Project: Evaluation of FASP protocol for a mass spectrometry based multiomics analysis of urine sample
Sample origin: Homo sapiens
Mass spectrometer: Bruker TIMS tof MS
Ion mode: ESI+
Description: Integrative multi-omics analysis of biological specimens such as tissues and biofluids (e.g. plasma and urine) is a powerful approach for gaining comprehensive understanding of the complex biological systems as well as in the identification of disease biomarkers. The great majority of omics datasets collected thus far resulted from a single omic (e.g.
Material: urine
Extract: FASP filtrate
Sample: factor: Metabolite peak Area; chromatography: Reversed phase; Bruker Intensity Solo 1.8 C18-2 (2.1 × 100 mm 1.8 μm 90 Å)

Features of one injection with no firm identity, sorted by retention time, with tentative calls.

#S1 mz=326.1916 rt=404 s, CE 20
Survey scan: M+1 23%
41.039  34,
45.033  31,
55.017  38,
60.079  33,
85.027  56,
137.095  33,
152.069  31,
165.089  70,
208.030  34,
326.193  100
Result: Best ion formula, uncertain: C17H28NO5+. This spectrum alone may not be enough to confirm it. (p = 0.58)

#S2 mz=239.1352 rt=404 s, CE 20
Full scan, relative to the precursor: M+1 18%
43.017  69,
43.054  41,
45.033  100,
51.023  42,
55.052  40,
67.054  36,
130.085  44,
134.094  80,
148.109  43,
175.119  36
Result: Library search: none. Formula candidates: C12H19N2O3+ 0.52. If right, neutral C12H18N2O3, [M+H]+. Neutral losses: CH2O2 + H2O to 175.119. Low-mass fragments fit 55.052 C4H7+, 45.033 C2H5O+, 43.054 C3H7+, 43.017 C2H3O+.

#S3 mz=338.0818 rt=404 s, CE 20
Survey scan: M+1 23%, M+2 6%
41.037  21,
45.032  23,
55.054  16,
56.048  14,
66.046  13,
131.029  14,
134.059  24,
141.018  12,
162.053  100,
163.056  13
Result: Best ion formula, uncertain: C15H16NO8+. A better scan would help confirm this. (p = 0.77)

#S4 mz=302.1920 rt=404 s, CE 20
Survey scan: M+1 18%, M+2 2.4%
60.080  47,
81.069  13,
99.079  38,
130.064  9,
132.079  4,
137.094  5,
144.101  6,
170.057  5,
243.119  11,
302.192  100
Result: Best ion formula, uncertain: C15H28NO5+. (p = 0.58)

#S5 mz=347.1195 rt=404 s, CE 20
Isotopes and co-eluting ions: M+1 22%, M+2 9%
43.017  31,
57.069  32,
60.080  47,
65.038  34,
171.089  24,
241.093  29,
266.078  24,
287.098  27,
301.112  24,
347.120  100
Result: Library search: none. Formula candidates: C17H19N2O6+ 0.73; C15H20N2NaO6+ 0.10. If right, neutral C17H18N2O6, [M+H]+. Neutral losses: CH2O2 to 301.112, C2H4O2 to 287.098, C6H8O6 to 171.089. Low-mass fragments fit 60.080 C3H10N+, 57.069 C4H9+, 43.017 C2H3O+.

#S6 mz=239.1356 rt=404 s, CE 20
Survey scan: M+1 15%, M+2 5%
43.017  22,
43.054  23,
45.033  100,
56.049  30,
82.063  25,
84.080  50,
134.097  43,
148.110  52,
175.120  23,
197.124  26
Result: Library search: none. Formula candidates: C12H19N2O3+ 0.11. Neutral losses: C2H2O to 197.124, CH2O2 + H2O to 175.120. Low-mass fragments fit 84.080 C5H10N+, 56.049 C3H6N+, 45.033 C2H5O+, 43.054 C3H7+, 43.017 C2H3O+.

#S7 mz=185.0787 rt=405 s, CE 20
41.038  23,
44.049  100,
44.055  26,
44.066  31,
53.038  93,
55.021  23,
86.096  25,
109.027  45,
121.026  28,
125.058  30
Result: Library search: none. No confident formula. Neutral losses: C2H4O2 to 125.058, C5H8O4 to 53.038. Low-mass fragments fit 44.049 C2H6N+, 41.038 C3H5+. The spectrum may be mixed.

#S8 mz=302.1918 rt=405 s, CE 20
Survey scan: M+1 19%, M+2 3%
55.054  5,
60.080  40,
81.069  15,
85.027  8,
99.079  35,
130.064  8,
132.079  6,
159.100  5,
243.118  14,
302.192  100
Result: C15H28NO5+; most likely C15H27NO5 as [M+H]+. No structure assigned. (p = 0.87).
Candidates for C15H27NO5 [M+H]+, with the chance of each: CC1CCCC(CC(=O)OC(CC(=O)[O-])C[N+](C)(C)C)O1 (in silico), p=12%; CCC1CCC(CC(=O)OC(CC(=O)[O-])C[N+](C)(C)C)O1 (in silico), p=3%; not listed, p=85%

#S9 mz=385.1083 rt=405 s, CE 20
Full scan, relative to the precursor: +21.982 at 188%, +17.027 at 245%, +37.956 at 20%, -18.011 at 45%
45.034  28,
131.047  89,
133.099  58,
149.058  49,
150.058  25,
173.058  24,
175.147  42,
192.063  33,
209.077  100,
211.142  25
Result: Best ion formula, uncertain: C17H21O10+. This ion alone may not settle the call. (p = 0.67)

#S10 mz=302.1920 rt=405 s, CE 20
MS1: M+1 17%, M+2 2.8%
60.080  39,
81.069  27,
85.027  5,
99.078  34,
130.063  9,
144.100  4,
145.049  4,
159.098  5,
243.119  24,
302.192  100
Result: C15H28NO5+; most likely C15H27NO5 as [M+H]+. No structure assigned. (p = 0.78)

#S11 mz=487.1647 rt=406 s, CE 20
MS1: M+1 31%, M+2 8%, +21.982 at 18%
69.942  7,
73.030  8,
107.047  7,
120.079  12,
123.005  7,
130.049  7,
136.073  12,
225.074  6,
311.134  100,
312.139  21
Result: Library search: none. Formula candidates: C19H27N4O11+ 0.19. Neutral losses: C6H8O6 to 311.134. Low-mass fragments fit 73.030 C3H5O2+.

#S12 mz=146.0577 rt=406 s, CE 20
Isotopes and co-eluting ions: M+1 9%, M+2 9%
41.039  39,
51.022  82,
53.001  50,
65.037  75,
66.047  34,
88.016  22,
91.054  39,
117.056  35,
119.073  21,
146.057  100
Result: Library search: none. Formula candidates: C9H8NO+ 0.65. Low-mass fragments fit 41.039 C3H5+.

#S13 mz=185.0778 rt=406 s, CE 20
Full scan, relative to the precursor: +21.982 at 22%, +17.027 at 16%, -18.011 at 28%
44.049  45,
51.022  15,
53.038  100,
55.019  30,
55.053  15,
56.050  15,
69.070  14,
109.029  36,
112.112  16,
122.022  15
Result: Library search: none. No confident formula. Low-mass fragments fit 69.070 C5H9+, 55.053 C4H7+, 44.049 C2H6N+.

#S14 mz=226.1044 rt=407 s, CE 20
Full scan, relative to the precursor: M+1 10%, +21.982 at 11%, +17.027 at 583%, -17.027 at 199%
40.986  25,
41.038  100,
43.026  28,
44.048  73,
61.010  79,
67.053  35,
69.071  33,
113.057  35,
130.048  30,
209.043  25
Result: C11H16NO4+; most likely C11H15NO4 as [M+H]+. No structure assigned. A better scan would help confirm this. (p = 0.77).
Candidates for C11H15NO4 [M+H]+, with the chance of each: CC(C)(C)C1OC(=O)C2(C=O)CCC(=O)N12, p=23%; CC=CC=CC(=O)N1CC(O)CC1C(=O)O, p=6%; not listed, p=71%

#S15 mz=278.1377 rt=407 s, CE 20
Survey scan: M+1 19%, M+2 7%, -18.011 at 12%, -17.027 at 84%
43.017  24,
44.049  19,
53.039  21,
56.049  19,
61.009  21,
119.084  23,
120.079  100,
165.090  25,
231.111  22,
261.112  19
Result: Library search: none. No confident formula. Neutral losses: NH3 to 261.112. Low-mass fragments fit 56.049 C3H6N+, 44.049 C2H6N+, 43.017 C2H3O+.

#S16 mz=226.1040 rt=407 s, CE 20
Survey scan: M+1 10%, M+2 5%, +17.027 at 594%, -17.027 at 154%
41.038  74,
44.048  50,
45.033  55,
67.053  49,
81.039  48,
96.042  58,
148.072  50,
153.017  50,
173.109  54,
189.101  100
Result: C11H16NO4+; most likely C11H15NO4 as [M+H]+. No structure assigned. A better scan would help confirm this. (p = 0.77).
Candidates for C11H15NO4 [M+H]+, with the chance of each: CC(C)(C)C1OC(=O)C2(C=O)CCC(=O)N12, p=23%; CC=CC=CC(=O)N1CC(O)CC1C(=O)O, p=6%; not listed, p=71%

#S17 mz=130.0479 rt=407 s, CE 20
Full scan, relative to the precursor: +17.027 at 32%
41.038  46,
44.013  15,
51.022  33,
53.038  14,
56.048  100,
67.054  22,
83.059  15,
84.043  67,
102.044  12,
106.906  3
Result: Best ion formula, uncertain: C5H8NO3+. May be an in-source fragment. (p = 0.75)

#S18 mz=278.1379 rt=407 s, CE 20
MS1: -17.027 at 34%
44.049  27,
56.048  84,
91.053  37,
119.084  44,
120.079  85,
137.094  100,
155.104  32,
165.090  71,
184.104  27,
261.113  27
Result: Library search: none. No confident formula. Neutral losses: NH3 to 261.113. Low-mass fragments fit 56.048 C3H6N+, 44.049 C2H6N+.

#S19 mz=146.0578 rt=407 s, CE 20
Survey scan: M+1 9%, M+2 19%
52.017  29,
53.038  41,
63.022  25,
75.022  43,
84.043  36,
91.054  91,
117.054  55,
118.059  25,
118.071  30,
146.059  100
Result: Best ion formula, uncertain: C9H8NO+. (p = 0.58)

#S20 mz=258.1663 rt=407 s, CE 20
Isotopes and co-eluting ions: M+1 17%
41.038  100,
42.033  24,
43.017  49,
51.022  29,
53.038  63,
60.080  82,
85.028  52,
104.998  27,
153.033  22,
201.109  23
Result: Best ion formula, uncertain: C13H24NO4+. A better scan would help confirm this. (p = 0.80)

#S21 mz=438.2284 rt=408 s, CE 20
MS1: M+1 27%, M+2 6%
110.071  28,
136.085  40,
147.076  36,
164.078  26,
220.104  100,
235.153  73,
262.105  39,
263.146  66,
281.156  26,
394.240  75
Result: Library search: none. No confident formula. Neutral losses: CO2 to 394.240, C8H13NO5 to 235.153.

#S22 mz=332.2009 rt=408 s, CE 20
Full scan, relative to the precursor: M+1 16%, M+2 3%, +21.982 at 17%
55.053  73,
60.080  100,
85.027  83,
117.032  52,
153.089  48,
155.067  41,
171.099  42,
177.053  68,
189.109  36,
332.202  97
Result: Probably CAR 9:1;O2, C16H29NO6, as [M+H]+. A better scan would help confirm this. (p = 0.76)

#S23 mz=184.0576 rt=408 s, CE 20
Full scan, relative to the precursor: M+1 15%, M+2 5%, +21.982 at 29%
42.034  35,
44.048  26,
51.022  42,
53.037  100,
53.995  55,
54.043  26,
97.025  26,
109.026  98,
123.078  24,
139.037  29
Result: Ion formula C8H10NO4+; adduct and structure open. A better scan would help confirm this. (p = 0.92).
Candidates for C8H9NO4 [M+H]+, with the chance of each: 2-[(5-methylfuran-2-carbonyl)amino]acetic acid, Cc1ccc(C(=O)NCC(=O)O)o1, p=14%; 2-[(2-methylfuran-3-carbonyl)amino]acetic acid, Cc1occc1C(=O)NCC(=O)O, p=7%; not listed, p=79%

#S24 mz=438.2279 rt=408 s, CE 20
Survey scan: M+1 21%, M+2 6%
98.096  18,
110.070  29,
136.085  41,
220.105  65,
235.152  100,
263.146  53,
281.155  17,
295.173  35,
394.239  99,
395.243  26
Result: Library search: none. No confident formula. Neutral losses: CO2 to 394.239, C8H13NO5 to 235.152. Low-mass fragments fit 98.096 C6H12N+.

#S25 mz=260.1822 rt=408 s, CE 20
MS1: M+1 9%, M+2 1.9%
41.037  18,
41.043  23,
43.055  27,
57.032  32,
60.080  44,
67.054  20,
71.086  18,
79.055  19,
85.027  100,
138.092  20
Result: Best ion formula, uncertain: C13H26NO4+. (p = 0.60)

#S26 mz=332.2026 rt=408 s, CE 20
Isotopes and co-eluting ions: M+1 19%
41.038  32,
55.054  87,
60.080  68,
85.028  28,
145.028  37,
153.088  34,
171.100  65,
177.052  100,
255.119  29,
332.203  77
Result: Probably CAR 9:1;O2, C16H29NO6, as [M+H]+. A better scan would help confirm this. (p = 0.77)

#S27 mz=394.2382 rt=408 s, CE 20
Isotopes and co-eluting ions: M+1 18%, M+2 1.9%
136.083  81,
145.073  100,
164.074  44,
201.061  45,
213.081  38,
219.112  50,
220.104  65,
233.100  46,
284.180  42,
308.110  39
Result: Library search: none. No confident formula.

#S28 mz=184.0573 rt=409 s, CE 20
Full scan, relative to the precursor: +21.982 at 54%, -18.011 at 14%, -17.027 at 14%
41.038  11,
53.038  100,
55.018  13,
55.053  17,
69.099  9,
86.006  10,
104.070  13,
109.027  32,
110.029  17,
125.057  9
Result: Best ion formula, uncertain: C8H10NO4+. A better scan would help confirm this. (p = 0.83)

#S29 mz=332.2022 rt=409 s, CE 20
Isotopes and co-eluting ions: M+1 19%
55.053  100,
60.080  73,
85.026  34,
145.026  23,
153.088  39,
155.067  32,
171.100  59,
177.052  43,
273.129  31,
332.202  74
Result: Probably CAR 9:1;O2, C16H29NO6, as [M+H]+. A better scan would help confirm this. (p = 0.77)

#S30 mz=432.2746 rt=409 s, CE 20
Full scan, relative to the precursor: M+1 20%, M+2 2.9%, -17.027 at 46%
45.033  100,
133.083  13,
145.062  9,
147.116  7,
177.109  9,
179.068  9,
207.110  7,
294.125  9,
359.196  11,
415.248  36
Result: [M+NH4]+ of C18H38O10; best candidate, uncertain: Nonaethylene glycol, OCCOCCOCCOCCOCCOCCOCCOCCOCCO. Class: Organooxygen compounds. A better scan would help confirm this. (p = 0.64).
Candidates for C18H38O10 [M+NH4]+, with the chance of each: Nonaethylene glycol, OCCOCCOCCOCCOCCOCCOCCOCCOCCO, p=64%; not listed, p=36%

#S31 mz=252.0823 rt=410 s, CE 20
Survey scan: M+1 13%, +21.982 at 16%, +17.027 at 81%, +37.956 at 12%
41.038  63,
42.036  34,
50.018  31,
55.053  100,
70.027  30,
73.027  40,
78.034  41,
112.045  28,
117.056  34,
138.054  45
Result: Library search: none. Formula candidates: C10H13F3NO3+ 0.54; C12H14NO5+ 0.19. If right, neutral C10H12F3NO3, [M+H]+. Low-mass fragments fit 73.027 C3H5O2+, 70.027 C3H4NO+, 55.053 C4H7+, 41.038 C3H5+.

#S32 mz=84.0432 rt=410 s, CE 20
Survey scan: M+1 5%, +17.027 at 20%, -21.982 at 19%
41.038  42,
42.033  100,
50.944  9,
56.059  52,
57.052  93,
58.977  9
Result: Ion formula C4H6NO+; adduct and structure open. A better scan would help confirm this. Some main peaks are unassigned, so the spectrum may be mixed.

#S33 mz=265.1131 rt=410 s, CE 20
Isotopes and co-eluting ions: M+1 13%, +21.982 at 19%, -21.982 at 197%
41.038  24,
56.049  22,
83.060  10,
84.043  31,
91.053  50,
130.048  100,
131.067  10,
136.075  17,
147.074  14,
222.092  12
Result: Likely Phenylacetylglutamine, NC(=O)CCC(NC(=O)Cc1ccccc1)C(=O)O (C13H16N2O4, [M+H]+). Class: Carboxylic acids and derivatives. (p = 0.84).
Candidates for C13H16N2O4 [M+H]+, with the chance of each: Phenylacetylglutamine, NC(=O)CCC(NC(=O)Cc1ccccc1)C(=O)O, p=84%; not listed, p=16%

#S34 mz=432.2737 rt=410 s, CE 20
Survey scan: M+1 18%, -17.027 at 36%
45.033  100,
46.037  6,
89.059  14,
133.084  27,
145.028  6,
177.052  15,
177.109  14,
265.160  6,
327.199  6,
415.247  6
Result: [M+NH4]+ of C18H38O10; best candidate, uncertain: Nonaethylene glycol, OCCOCCOCCOCCOCCOCCOCCOCCOCCO. Class: Organooxygen compounds. (p = 0.66).
Candidates for C18H38O10 [M+NH4]+, with the chance of each: Nonaethylene glycol, OCCOCCOCCOCCOCCOCCOCCOCCOCCO, p=66%; not listed, p=34%
